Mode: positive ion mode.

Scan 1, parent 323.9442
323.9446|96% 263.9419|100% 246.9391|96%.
Reads as inorganic or metal-containing ion. This scan alone may not settle the call. (p = 0.78).

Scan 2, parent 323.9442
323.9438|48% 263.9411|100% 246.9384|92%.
Reads as inorganic or metal-containing ion. This scan alone may not settle the call. (p = 0.78).

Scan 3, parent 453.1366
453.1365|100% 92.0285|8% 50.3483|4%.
Composition C19H26NaO11+; not identified further. Another ion of the same compound would help confirm this.

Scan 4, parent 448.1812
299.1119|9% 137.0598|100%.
[M+NH4]+ of C19H26O11; a weak lead is Bungeiside C, CC(=O)c1ccc(OC2OC(COC3OCC(O)C(O)C3O)C(O)C(O)C2O)cc1 or something close to it. (p = 0.54).
Annotated peaks: 137.0598 = C8H9O2+ | 299.1119 = C14H19O7+
Chance of each structure for C19H26O11 [M+NH4]+: Bungeiside C, CC(=O)c1ccc(OC2OC(COC3OCC(O)C(O)C3O)C(O)C(O)C2O)cc1 0.22 | CC(=O)c1ccc(OC2OC(COC3OCC(O)(CO)C3O)C(O)C(O)C2O)cc1 0.11 | something else 0.67

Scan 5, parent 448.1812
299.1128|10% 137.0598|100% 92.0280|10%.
[M+NH4]+ of C19H26O11; a weak lead is Bungeiside C, CC(=O)c1ccc(OC2OC(COC3OCC(O)C(O)C3O)C(O)C(O)C2O)cc1 or something close to it. (p = 0.54).
Annotated peaks: 137.0598 = C8H9O2+ | 299.1128 = C14H19O7+
Chance of each structure for C19H26O11 [M+NH4]+: Bungeiside C, CC(=O)c1ccc(OC2OC(COC3OCC(O)C(O)C3O)C(O)C(O)C2O)cc1 0.22 | CC(=O)c1ccc(OC2OC(COC3OCC(O)(CO)C3O)C(O)C(O)C2O)cc1 0.11 | something else 0.67

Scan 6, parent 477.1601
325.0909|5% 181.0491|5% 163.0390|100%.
Likely formula C20H28O13 ([M+H]+, ion C20H29O13+). (p = 0.81).
Annotated peaks: 163.0390 = C9H7O3+ | 181.0491 = C9H9O4+ | 325.0909 = C15H17O8+
Chance of each structure for C20H28O13 [M+H]+: O=C(C=Cc1ccc(O)c(O)c1)OCC1OC(OCC(O)C(O)C(O)CO)C(O)C(O)C1O 0.43 | O=C(C=Cc1ccc(O)c(O)c1)OC1C(O)C(CO)OC(OCC(O)(CO)C(O)CO)C1O (in silico) 0.03 | something else 0.54

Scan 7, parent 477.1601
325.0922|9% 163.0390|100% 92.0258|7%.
Likely formula C20H28O13 ([M+H]+, ion C20H29O13+). (p = 0.81).
Annotated peaks: 163.0390 = C9H7O3+ | 325.0922 = C15H17O8+
Chance of each structure for C20H28O13 [M+H]+: O=C(C=Cc1ccc(O)c(O)c1)OCC1OC(OCC(O)C(O)C(O)CO)C(O)C(O)C1O 0.43 | O=C(C=Cc1ccc(O)c(O)c1)OC1C(O)C(CO)OC(OCC(O)(CO)C(O)CO)C1O (in silico) 0.03 | something else 0.54

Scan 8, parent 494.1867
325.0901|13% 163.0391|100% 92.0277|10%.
Tentative composition C20H32NO13+. (p = 0.65).
Annotated peaks: 163.0391 = C9H7O3+
Chance of each structure for C20H28O13 [M+NH4]+: O=C(C=Cc1ccc(O)c(O)c1)OCC1OC(OCC(O)C(O)C(O)CO)C(O)C(O)C1O 0.37 | something else 0.63

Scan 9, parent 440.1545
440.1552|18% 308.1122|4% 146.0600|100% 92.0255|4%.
Tentative composition C20H26NO10+. (p = 0.83).
Annotated peaks: 146.0600 = C9H8NO+ | 308.1122 = C15H18NO6+ | 440.1552 = C20H26NO10+ (precursor)

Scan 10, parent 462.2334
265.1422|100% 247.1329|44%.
Composition C21H36NO10+; not identified further. This scan alone may not settle the call.

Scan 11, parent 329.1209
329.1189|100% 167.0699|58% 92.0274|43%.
Likely formula C13H22O8 ([M+Na]+, ion C13H22NaO8+). Another ion of the same compound would help confirm this. (p = 0.92).
Annotated peaks: 167.0699 = C9H11O3+ | 329.1189 = C13H22NaO8+ (precursor)

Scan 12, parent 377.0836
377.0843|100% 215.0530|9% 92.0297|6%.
[M+Na]+ of C16H18O9; best candidate, uncertain: Chlorogenic Acid, O=C(C=Cc1ccc(O)c(O)c1)OC1CC(O)(C(=O)O)CC(O)C1O. This scan alone may not settle the call. (p = 0.70).
Annotated peaks: 215.0530 = C7H12NaO6+ | 377.0843 = C16H18NaO9+ (precursor)
Chance of each structure for C16H18O9 [M+Na]+: Chlorogenic Acid, O=C(C=Cc1ccc(O)c(O)c1)OC1CC(O)(C(=O)O)CC(O)C1O 0.70 | Cryptochlorogenic acid, O=C(C=Cc1ccc(O)c(O)c1)OC1C(O)CC(O)(C(=O)O)CC1O 0.05 | 1-Caffeoylquinic acid, O=C(C=Cc1ccc(O)c(O)c1)OC1(C(=O)O)CC(O)C(O)C(O)C1 0.03 | something else 0.22

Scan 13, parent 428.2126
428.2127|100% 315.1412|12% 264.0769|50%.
Composition C17H34NO11+; not identified further. This scan alone may not settle the call.

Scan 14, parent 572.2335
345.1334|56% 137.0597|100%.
Tentative composition C26H38NO13+. (p = 0.59).
Annotated peaks: 137.0597 = C8H9O2+ | 345.1334 = C19H21O6+

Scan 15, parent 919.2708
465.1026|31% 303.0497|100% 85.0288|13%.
[M+H]+ of C39H50O25; a weak lead is CC1OC(OCC2OC(OC3C(Oc4c(-c5ccc(O)c(O)c5)oc5cc(OC6OC(C)C(O)C(O)C6O)cc(O)c5c4=O)OC(CO)C(O)C3O)C(O)C(O)C2O)C(O)C(O)C1O or something close to it. (p = 0.53).
Annotated peaks: 85.0288 = C4H5O2+ | 303.0497 = C15H11O7+ | 465.1026 = C21H21O12+
Chance of each structure for C39H50O25 [M+H]+: CC1OC(OCC2OC(Oc3c(-c4ccc(O)c(O)c4)oc4cc(OC5OC(CO)C(O)C(O)C5O)cc(O)c4c3=O)C(OC3OC(C)C(O)C(O)C3O)C(O)C2O)C(O)C(O)C1O 0.24 | Quercetin 3-(glucosyl-(1->4)-rhamnoside) 7-rutinoside, CC1OC(OCC2OC(Oc3cc(O)c4c(=O)c(OC5OC(C)C(OC6OC(CO)C(O)C(O)C6O)C(O)C5O)c(-c5ccc(O)c(O)c5)oc4c3)C(O)C(O)C2O)C(O)C(O)C1O 0.14 | CC1OC(OCC2OC(OC3C(Oc4c(-c5ccc(O)c(O)c5)oc5cc(OC6OC(C)C(O)C(O)C6O)cc(O)c5c4=O)OC(CO)C(O)C3O)C(O)C(O)C2O)C(O)C(O)C1O 0.06 | something else 0.56

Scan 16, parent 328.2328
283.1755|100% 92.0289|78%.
[M+NH4]+ of C14H30O7; best candidate, uncertain: CCOCCOCCOCCOCCOCCOCCO. This scan alone may not settle the call. (p = 0.57).
Annotated peaks: 283.1755 = C12H27O7+ (loss of C2H7N)
Chance of each structure for C14H30O7 [M+NH4]+: CCOCCOCCOCCOCCOCCOCCO 0.57 | something else 0.43

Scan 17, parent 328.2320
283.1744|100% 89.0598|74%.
[M+NH4]+ of C14H30O7; best candidate, uncertain: CCOCCOCCOCCOCCOCCOCCO. Class: Organooxygen compounds. This scan alone may not settle the call. (p = 0.57).
Annotated peaks: 89.0598 = C4H9O2+ | 283.1744 = C12H27O7+ (loss of C2H7N)
Chance of each structure for C14H30O7 [M+NH4]+: CCOCCOCCOCCOCCOCCOCCO 0.57 | something else 0.43

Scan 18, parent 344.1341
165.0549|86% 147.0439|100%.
Likely formula C15H18O8 ([M+NH4]+, ion C15H22NO8+). (p = 0.99).
Annotated peaks: 147.0439 = C9H7O2+ | 165.0549 = C9H9O3+
Chance of each structure for C15H18O8 [M+NH4]+: O=C(O)C=Cc1ccc(OC2OC(CO)C(O)C(O)C2O)cc1 0.30 | Coumaroyl Hexoside, O=C(C=Cc1ccc(O)cc1)OC1OC(CO)C(O)C(O)C1O 0.08 | O=C(O)C=Cc1ccccc1OC1OC(CO)C(O)C(O)C1O 0.05 | something else 0.57

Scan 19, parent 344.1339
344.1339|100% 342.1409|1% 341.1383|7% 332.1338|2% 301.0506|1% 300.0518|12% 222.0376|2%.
Composition C15H22NO8+; not identified further. This scan alone may not settle the call.

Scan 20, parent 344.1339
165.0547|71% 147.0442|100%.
Likely formula C15H18O8 ([M+NH4]+, ion C15H22NO8+). Class: Organooxygen compounds. (p = 0.99).
Annotated peaks: 147.0442 = C9H7O2+ | 165.0547 = C9H9O3+
Chance of each structure for C15H18O8 [M+NH4]+: O=C(O)C=Cc1ccc(OC2OC(CO)C(O)C(O)C2O)cc1 0.30 | Coumaroyl Hexoside, O=C(C=Cc1ccc(O)cc1)OC1OC(CO)C(O)C(O)C1O 0.08 | O=C(O)C=Cc1ccccc1OC1OC(CO)C(O)C(O)C1O 0.05 | something else 0.57

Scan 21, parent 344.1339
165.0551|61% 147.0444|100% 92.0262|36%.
Composition C15H22NO8+; not identified further. (p = 0.97).
Annotated peaks: 92.0262 = C6H4O+• | 147.0444 = C9H7O2+ | 165.0551 = C9H9O3+
Chance of each structure for C15H18O8 [M+NH4]+: Coumaroyl Hexoside, O=C(C=Cc1ccc(O)cc1)OC1OC(CO)C(O)C(O)C1O 0.30 | O=C(C=Cc1ccc(O)cc1)OC1C(O)C(O)C(O)C(O)C1O 0.16 | O=C(C=Cc1ccccc1O)OC1OC(CO)C(O)C(O)C1O 0.05 | O=C(O)C=Cc1ccc(OC2OC(CO)C(O)C(O)C2O)cc1 0.05 | O=C(O)C=Cc1ccccc1OC1OC(CO)C(O)C(O)C1O 0.04 | something else 0.40

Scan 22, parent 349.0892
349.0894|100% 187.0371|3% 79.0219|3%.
Composition C15H18NaO8+; not identified further. Another ion of the same compound would help confirm this.

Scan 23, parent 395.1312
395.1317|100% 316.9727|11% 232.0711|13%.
Likely Syringin, COc1cc(C=CCO)cc(OC)c1OC1OC(CO)C(O)C(O)C1O or a close isomer (C17H24O9, [M+Na]+). Class: Organooxygen compounds. Another ion of the same compound would help confirm this. (p = 0.79).
Annotated peaks: 232.0711 = C11H13NaO4+• | 395.1317 = C17H24NaO9+ (precursor)

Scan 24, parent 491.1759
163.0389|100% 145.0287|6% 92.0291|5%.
Tentative composition C21H31O13+. (p = 0.83).
Annotated peaks: 145.0287 = C9H5O2+ | 163.0389 = C9H7O3+
Chance of each structure for C21H30O13 [M+H]+: CC(O)C(O)C(O)C(O)COC1OC(COC(=O)C=Cc2ccc(O)c(O)c2)C(O)C(O)C1O 0.29 | CC1OC(OC(C(O)CO)C(OC(=O)C=Cc2ccc(O)c(O)c2)C(O)CO)C(O)C(O)C1O 0.06 | O=C(C=Cc1ccc(O)c(O)c1)OCC1OC(OCC(O)C(O)C(O)C(O)CO)CC(O)C1O 0.04 | something else 0.61

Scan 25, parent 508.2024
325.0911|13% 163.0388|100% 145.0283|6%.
Tentative composition C21H34NO13+. (p = 0.78).
Annotated peaks: 145.0283 = C9H5O2+ | 163.0388 = C9H7O3+

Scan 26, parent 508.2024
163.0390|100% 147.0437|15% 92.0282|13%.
Tentative composition C21H34NO13+. (p = 0.80).
Annotated peaks: 147.0437 = C9H7O2+ | 163.0390 = C9H7O3+
Chance of each structure for C21H30O13 [M+NH4]+: CC1OC(OC(C(O)CO)C(OC(=O)C=Cc2ccc(O)c(O)c2)C(O)CO)C(O)C(O)C1O 0.06 | O=C(C=Cc1ccc(O)c(O)c1)OCC1OC(OCC(O)C(O)C(O)C(O)CO)CC(O)C1O 0.04 | CC(O)C(O)C(O)C(O)COC1OC(COC(=O)C=Cc2ccc(O)c(O)c2)C(O)C(O)C1O 0.03 | something else 0.87

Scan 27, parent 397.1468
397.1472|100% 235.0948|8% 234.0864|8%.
Likely formula C17H26O9 ([M+Na]+, ion C17H26NaO9+). (p = 0.86).
Annotated peaks: 234.0864 = C11H15NaO4+• | 235.0948 = C11H16NaO4+ | 397.1472 = C17H26NaO9+ (precursor)
Chance of each structure for C17H26O9 [M+Na]+: Dihydrosyringin, COc1cc(CCCO)cc(OC)c1OC1OC(CO)C(O)C(O)C1O 0.07 | CCC(O)c1cc(OC)c(OC2OC(CO)C(O)C(O)C2O)c(OC)c1 0.03 | something else 0.90

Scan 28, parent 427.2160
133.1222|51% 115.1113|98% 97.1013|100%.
Tentative composition C23H31N4O2S+. (p = 0.51).
Annotated peaks: 97.1013 = C7H13+ | 115.1113 = C7H15O+ | 133.1222 = C7H17O2+
Chance of each structure for C23H30N4O2S [M+H]+: Perospirone, O=C1C2CCCCC2C(=O)N1CCCCN1CCN(c2nsc3ccccc23)CC1 0.30 | something else 0.70

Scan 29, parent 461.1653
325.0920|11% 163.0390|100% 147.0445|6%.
Likely formula C20H28O12 ([M+H]+, ion C20H29O12+). (p = 0.99).
Annotated peaks: 147.0445 = C9H7O2+ | 163.0390 = C9H7O3+ | 325.0920 = C15H17O8+
Chance of each structure for C20H28O12 [M+H]+: CC(O)(CO)C(O)COC1OC(COC(=O)C=Cc2ccc(O)c(O)c2)C(O)C(O)C1O 0.11 | CC(O)(COC1OC(COC(=O)C=Cc2ccc(O)c(O)c2)C(O)C(O)C1O)C(O)CO (in silico) 0.04 | something else 0.85

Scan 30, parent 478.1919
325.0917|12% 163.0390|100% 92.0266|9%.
Likely formula C20H28O12 ([M+NH4]+, ion C20H32NO12+). (p = 0.82).
Annotated peaks: 163.0390 = C9H7O3+
Chance of each structure for C20H28O12 [M+NH4]+: CC(O)(CO)C(O)COC1OC(COC(=O)C=Cc2ccc(O)c(O)c2)C(O)C(O)C1O 0.40 | something else 0.60
